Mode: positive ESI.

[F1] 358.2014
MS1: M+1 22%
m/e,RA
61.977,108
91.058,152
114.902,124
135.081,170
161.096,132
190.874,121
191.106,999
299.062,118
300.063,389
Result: Likely Bisphenol A diglycidyl ether, CC(C)(c1ccc(OCC2CO2)cc1)c1ccc(OCC2CO2)cc1 (C21H24O4, [M+NH4]+). Class: Benzene and substituted derivatives. Observed at 2.9 min.
Possible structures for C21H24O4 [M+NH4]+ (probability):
Bisphenol A diglycidyl ether, CC(C)(c1ccc(OCC2CO2)cc1)c1ccc(OCC2CO2)cc1 (70%)
none of these (30%)
Peak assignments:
m/z 191.106 C12H15O2+
m/z 161.096 C11H13O+
m/z 135.081 C9H11O+

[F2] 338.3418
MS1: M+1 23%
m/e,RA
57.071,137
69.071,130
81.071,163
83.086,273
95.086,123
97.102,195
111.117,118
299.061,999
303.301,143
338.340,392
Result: Composition C22H44NO+; not identified further. Observed at 2.9 min.
Peak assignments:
m/z 338.340 C22H44NO+ precursor
m/z 111.117 C8H15+
m/z 97.102 C7H13+
m/z 95.086 C7H11+
m/z 83.086 C6H11+
m/z 81.071 C6H9+
m/z 69.071 C5H9+
m/z 57.071 C4H9+

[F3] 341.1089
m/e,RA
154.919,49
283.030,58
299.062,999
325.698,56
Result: Reads as siloxane background ion. A better scan would help confirm this. Observed at 2.9 min.

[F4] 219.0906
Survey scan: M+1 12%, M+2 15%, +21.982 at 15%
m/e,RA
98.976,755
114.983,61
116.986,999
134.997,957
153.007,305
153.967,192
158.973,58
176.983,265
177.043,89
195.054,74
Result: Reads as calcium adduct ion (CaC8H19O4+). Observed at 2.9 min.

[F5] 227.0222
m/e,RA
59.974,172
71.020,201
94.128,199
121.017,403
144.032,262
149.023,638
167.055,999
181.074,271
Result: Reads as siloxane background ion. Observed at 2.8 min.

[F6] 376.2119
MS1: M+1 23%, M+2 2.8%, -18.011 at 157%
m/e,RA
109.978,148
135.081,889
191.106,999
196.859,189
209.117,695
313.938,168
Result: Likely Bisphenol A (2,3-dihydroxypropyl) glycidyl ether, CC(C)(c1ccc(OCC(O)CO)cc1)c1ccc(OCC2CO2)cc1 (C21H26O5, [M+NH4]+). Class: Benzene and substituted derivatives. Observed at 2.9 min.
Possible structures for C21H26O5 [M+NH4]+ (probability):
Bisphenol A (2,3-dihydroxypropyl) glycidyl ether, CC(C)(c1ccc(OCC(O)CO)cc1)c1ccc(OCC2CO2)cc1 (86%)
none of these (14%)
Peak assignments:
m/z 209.117 C12H17O3+
m/z 191.106 C12H15O2+
m/z 135.081 C9H11O+

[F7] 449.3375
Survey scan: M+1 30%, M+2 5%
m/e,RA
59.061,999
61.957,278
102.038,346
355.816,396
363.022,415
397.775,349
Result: Tentative composition C26H45N2O4+. A better scan would help confirm this. Much of the strong signal is not assigned to this ion. Observed at 2.8 min.

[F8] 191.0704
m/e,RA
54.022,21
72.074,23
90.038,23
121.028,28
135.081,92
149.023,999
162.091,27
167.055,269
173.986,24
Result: Tentative composition C11H11O3+. This spectrum alone may not be enough to confirm it. The spectrum may be mixed. Observed at 2.9 min.
Possible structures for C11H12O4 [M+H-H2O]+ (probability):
2-propoxycarbonylbenzoic acid, CCCOC(=O)c1ccccc1C(=O)O (25%)
none of these (75%)
Peak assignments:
m/z 149.023 C8H5O3+ loss of C3H6
m/z 135.081 C9H11O+ loss of C2O2

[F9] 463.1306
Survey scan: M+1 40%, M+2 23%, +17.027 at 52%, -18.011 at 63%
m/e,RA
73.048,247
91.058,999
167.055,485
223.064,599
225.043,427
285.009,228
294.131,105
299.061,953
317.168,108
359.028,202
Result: Tentative composition C23H22F3N2O3S+. Observed at 2.9 min.
Peak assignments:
m/z 285.009 C12H6F3NO2S+•
m/z 167.055 C6H12FO2S+
m/z 91.058 C4H11S+

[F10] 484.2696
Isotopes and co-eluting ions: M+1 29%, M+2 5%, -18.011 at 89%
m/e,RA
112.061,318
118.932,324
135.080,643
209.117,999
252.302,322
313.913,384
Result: C28H38NO6+; most likely C28H34O6 as [M+NH4]+. No structure assigned. Class: Benzene and substituted derivatives. A better scan would help confirm this. Observed at 2.8 min.
Possible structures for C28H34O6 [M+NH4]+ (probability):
CC(C)(c1ccc(OCC(O)CO)cc1)c1ccc(OCC(O)COCc2ccccc2)cc1 (in silico) (20%)
none of these (80%)
Peak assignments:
m/z 209.117 C12H17O3+
m/z 135.080 C9H11O+

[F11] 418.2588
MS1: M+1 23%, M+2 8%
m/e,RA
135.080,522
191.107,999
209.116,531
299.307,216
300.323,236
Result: Tentative composition C24H36NO5+. Observed at 2.8 min.
Peak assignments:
m/z 191.107 C12H15O2+
m/z 135.080 C9H11O+

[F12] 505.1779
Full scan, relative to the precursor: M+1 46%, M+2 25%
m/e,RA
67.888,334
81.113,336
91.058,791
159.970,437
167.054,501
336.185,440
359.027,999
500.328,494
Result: Reads as siloxane background ion. Observed at 2.9 min.

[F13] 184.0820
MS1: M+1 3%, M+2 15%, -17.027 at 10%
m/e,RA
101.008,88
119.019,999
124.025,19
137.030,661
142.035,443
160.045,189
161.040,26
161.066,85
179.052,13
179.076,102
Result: Reads as magnesium adduct ion (MgC7H14NO3+). Observed at 2.9 min.

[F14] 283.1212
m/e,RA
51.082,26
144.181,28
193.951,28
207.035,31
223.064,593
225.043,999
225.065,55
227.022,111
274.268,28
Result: Reads as siloxane background ion. Observed at 2.9 min.

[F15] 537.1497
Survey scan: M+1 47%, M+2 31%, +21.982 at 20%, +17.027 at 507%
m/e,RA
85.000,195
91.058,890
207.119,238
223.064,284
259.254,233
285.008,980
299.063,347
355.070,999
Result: Reads as siloxane background ion. Observed at 2.8 min.

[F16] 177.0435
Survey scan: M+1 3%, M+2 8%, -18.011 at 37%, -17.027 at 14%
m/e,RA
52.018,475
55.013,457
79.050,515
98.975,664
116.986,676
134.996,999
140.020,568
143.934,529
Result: Reads as calcium adduct ion (CaC5H13O4+). A better scan would help confirm this. Observed at 2.8 min.

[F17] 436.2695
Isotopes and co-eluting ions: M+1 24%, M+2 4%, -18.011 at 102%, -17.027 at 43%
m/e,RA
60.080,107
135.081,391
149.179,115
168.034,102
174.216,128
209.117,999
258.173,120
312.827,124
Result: Likely CC(C)OCC(O)COc1ccc(C(C)(C)c2ccc(OCC(O)CO)cc2)cc1 (C24H34O6, [M+NH4]+). Class: Benzene and substituted derivatives. A better scan would help confirm this. Observed at 2.9 min.
Possible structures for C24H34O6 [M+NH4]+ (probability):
CC(C)OCC(O)COc1ccc(C(C)(C)c2ccc(OCC(O)CO)cc2)cc1 (73%)
none of these (27%)
Peak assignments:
m/z 209.117 C12H17O3+
m/z 135.081 C9H11O+

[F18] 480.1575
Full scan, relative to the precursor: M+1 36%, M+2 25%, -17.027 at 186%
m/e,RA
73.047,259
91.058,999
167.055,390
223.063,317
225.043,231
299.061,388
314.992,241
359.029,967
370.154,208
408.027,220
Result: Reads as siloxane background ion. Observed at 2.9 min.

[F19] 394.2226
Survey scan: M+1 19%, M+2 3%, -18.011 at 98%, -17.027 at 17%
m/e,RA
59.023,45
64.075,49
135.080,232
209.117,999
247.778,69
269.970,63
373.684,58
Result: Likely Bisphenol A bis(2,3-dihydroxypropyl) ether, CC(C)(c1ccc(OCC(O)CO)cc1)c1ccc(OCC(O)CO)cc1 (C21H28O6, [M+NH4]+). Class: Benzene and substituted derivatives. Observed at 2.9 min.
Possible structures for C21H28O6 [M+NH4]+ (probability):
Bisphenol A bis(2,3-dihydroxypropyl) ether, CC(C)(c1ccc(OCC(O)CO)cc1)c1ccc(OCC(O)CO)cc1 (85%)
none of these (15%)
Peak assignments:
m/z 209.117 C12H17O3+
m/z 135.080 C9H11O+

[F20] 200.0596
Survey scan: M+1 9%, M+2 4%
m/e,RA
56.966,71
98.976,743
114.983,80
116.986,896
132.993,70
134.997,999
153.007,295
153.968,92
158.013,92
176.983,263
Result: Reads as calcium adduct ion (CaC8H13N2Na+). Observed at 2.9 min.

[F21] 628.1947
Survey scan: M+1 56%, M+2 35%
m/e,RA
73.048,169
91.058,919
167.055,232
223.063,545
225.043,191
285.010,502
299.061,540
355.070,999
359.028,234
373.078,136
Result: Reads as siloxane background ion. Observed at 2.9 min.

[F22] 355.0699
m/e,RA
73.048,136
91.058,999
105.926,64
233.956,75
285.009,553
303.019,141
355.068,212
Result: Reads as siloxane background ion. Observed at 2.8 min.

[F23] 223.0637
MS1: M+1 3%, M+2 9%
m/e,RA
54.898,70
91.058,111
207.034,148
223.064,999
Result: Likely Trithioacetone, CC1(C)SC(C)(C)SC(C)(C)S1 (C9H18S3, [M+H]+). A better scan would help confirm this. Observed at 2.9 min.
Possible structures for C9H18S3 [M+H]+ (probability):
Trithioacetone, CC1(C)SC(C)(C)SC(C)(C)S1 (76%)
none of these (24%)
Peak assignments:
m/z 223.064 C9H19S3+ precursor
m/z 207.034 C8H15S3+ loss of CH4
m/z 91.058 C4H11S+

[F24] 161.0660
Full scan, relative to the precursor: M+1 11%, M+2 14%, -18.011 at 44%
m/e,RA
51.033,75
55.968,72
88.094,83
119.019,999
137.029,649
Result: Reads as magnesium adduct ion (MgC5H13O4+). A better scan would help confirm this. Observed at 2.8 min.

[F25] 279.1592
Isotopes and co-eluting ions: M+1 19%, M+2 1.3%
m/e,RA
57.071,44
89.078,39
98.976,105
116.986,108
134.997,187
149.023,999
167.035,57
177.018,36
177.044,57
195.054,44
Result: Tentatively MEHP, CCCCC(CC)COC(=O)c1ccccc1C(=O)O (C16H22O4, [M+H]+). Class: Benzene and substituted derivatives. Observed at 2.8 min.
Possible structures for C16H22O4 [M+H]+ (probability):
MEHP, CCCCC(CC)COC(=O)c1ccccc1C(=O)O (55%)
Dibutyl phthalate, CCCCOC(=O)c1ccccc1C(=O)OCCCC (8%)
Octyl hydrogen phthalate, CCCCCCCCOC(=O)c1ccccc1C(=O)O (6%)
Diisobutyl phthalate, CC(C)COC(=O)c1ccccc1C(=O)OCC(C)C (4%)
none of these (27%)
Peak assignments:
m/z 167.035 C8H7O4+
m/z 149.023 C8H5O3+
m/z 57.071 C4H9+

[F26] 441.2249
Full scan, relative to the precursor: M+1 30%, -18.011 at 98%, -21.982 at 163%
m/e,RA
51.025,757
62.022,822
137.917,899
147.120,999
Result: Composition C24H34NaO6+; not identified further. This ion alone may not settle the call. Much of the strong signal is not assigned to this ion. Observed at 2.8 min.

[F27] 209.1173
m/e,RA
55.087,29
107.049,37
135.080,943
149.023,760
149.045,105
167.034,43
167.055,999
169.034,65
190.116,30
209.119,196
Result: Composition C12H17O3+; not identified further. May be an in-source fragment. Much of the strong signal is not assigned to this ion. The spectrum may be mixed. Observed at 2.9 min.

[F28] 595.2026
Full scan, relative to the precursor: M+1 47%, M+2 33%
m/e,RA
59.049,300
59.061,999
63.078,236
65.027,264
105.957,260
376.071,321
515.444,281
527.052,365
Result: No formula scored well. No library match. Observed at 2.8 min.

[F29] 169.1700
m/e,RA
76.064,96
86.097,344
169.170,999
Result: C10H21N2+; most likely C10H20N2 as [M+H]+. No structure assigned. A better scan would help confirm this. The spectrum may be mixed. Observed at 2.9 min.
Possible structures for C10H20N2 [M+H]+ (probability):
4-Piperidinopiperidine, C1CCN(C2CCNCC2)CC1 (29%)
none of these (71%)
Peak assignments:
m/z 169.170 C10H21N2+ precursor
m/z 86.097 C5H12N+ loss of C5H9N

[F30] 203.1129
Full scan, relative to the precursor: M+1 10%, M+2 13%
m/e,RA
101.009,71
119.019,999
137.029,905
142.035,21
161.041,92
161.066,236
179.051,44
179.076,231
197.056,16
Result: Reads as magnesium adduct ion (MgC8H19O4+). Observed at 2.8 min.

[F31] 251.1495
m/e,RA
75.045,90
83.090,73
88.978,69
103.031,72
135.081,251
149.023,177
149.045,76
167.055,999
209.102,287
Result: No formula scored well. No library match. The spectrum may be mixed. Observed at 2.9 min.

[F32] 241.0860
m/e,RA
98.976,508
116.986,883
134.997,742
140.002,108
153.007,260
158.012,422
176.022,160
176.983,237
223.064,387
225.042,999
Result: Reads as calcium adduct ion (CaC9H17N2O3+). The spectrum may be mixed. Observed at 2.8 min.

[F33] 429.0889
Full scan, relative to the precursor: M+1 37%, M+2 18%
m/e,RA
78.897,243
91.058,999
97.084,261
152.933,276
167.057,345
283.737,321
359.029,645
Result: Reads as siloxane background ion. Observed at 2.8 min.

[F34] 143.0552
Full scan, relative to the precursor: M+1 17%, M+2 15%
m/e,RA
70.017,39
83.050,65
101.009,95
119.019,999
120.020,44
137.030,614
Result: Reads as magnesium adduct ion (MgC5H11O3+). Observed at 2.9 min.

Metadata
Species: Homo sapiens
Acquired on: Thermo Scientific Q Exactive Orbitrap
Run details: treatment: intracerebroventricular transplantation of allogeneic neural stem cells; material: cerebrospinal fluid; clinical group: secondary progressive multiple sclerosis; time: run-in start (before transplantation); method: lipidomics positive mode; time group: START
Data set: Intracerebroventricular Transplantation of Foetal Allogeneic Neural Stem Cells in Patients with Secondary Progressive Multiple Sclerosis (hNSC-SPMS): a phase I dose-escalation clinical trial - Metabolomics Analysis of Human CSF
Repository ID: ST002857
